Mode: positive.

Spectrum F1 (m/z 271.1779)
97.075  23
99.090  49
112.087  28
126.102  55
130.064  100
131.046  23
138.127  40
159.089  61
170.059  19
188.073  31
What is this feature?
Formula candidates: C17H23N2O+ 0.62. The first would be C17H22N2O as [M+H]+. Under C17H23N2O+: assigned ions: 159.089 C10H11N2+, 130.064 C9H8N+, 99.090 C5H11N2+. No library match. Observed at 6.2 min.

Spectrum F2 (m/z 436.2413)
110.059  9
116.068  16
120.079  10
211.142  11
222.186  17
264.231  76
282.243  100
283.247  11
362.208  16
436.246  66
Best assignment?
Fragments with one fitting formula: 116.068 C5H10NO2+. Formula candidates: C22H34N3O6+ 0.18. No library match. Observed at 6.4 min.

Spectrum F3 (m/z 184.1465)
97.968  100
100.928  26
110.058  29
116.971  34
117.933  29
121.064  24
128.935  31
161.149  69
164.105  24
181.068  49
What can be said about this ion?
No formula scored well. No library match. Observed at 6.4 min.

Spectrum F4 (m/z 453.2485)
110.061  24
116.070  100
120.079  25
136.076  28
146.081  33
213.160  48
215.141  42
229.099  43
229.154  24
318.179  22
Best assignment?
Fragments with one fitting formula: 116.070 C5H10NO2+, 110.061 C6H8NO+. No formula scored well. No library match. Observed at 6.4 min.

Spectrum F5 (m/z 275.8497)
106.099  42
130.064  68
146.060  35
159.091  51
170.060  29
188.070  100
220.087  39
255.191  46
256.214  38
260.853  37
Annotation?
No formula scored well. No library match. Observed at 6.5 min.

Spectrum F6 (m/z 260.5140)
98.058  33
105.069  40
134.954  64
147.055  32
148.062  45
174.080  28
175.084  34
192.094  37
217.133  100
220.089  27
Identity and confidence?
No formula scored well. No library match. Observed at 6.6 min.

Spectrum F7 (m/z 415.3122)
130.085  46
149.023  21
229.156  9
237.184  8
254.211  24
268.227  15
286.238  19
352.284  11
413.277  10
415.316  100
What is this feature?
No formula scored well. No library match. Observed at 6.6 min.

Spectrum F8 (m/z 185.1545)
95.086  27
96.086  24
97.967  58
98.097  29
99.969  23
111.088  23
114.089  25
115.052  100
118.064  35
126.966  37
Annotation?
Fragments with one fitting formula: 95.086 C7H11+. No formula scored well. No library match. Observed at 6.7 min.

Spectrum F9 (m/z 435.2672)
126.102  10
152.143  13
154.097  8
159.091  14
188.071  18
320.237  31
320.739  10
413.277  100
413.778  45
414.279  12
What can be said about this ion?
Fragments with one fitting formula: 152.143 C10H18N+. No formula scored well. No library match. Observed at 6.7 min.

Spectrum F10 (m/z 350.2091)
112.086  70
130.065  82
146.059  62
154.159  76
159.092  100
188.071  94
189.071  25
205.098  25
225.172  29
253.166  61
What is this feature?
Fragments with one fitting formula: 154.159 C10H20N+. Formula candidates: C15H32N3O4S+ 0.11. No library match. Observed at 6.8 min.

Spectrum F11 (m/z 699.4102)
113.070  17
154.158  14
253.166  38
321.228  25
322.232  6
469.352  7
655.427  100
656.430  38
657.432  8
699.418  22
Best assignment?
Neutral losses: CO2 to 655.427. Fragments with one fitting formula: 154.158 C10H20N+. No formula scored well. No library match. Observed at 6.9 min.

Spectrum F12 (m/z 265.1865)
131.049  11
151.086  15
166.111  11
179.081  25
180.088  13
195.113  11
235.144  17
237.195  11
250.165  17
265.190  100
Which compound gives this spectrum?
Best ion formula, uncertain: C15H25N2O2+. Estimated probability 0.64. Observed at 6.9 min.

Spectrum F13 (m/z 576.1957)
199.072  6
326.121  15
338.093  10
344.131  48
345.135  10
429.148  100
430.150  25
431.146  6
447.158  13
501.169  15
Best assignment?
Neutral losses: C2H5NO2 to 501.169, C5H7NO3 to 447.158. No formula scored well. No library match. Observed at 6.9 min.

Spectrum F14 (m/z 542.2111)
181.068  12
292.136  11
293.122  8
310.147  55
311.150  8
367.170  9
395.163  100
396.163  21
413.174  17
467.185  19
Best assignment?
Neutral losses: C5H7NO3 to 413.174. No formula scored well. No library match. Observed at 7.0 min.

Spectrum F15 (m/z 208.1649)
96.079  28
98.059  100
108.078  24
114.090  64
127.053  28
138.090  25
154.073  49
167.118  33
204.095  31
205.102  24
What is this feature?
No formula scored well. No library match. Observed at 7.1 min.

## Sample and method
Sample origin: Photorhabdus or Xenorhabdus
Acquired on: impact
Study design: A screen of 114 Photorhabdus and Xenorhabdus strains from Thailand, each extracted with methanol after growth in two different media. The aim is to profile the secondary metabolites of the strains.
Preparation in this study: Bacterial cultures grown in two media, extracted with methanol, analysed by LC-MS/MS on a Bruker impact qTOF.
Sample metadata: extract: methanol; method: Bruker impact qTOF LC-MS/MS; material: bacterial culture extract
Data set: PhotoXeno Thai screen
Accession: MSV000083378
